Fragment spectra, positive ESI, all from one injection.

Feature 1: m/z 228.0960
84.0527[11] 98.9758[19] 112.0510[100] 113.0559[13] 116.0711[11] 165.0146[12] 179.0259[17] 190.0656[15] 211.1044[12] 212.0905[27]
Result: [M+H]+ of C9H13N3O4; best candidate, uncertain: Deoxycytidine, N=c1ccn(C2CC(O)C(CO)O2)c(O)n1. Retention 0.5 min.

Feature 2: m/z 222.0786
85.0292[8][C4H5O2+ (C4H11NO2S lost)] 97.9955[11] 116.0725[8] 129.1019[18] 136.9968[8] 145.0506[58][C6H9O4+ (C2H7NS lost)] 175.0947[9][C8H15O4+ (HNS lost)] 177.0074[12] 205.0538[100][C8H13O4S+ (NH3 lost)] 222.0785[42][precursor]
Result: Best ion formula, uncertain: C8H16NO4S+. The call may need more than this one scan. (p = 0.77). Retention 0.9 min.

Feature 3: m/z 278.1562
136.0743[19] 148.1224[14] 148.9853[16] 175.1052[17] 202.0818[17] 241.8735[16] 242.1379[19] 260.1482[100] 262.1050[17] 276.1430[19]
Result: Best ion formula, uncertain: C12H24NO6+. This scan alone may not settle the call. Retention 1.4 min.

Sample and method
Organism or sample type: Mus musculus
Acquired on: maXis
Preparation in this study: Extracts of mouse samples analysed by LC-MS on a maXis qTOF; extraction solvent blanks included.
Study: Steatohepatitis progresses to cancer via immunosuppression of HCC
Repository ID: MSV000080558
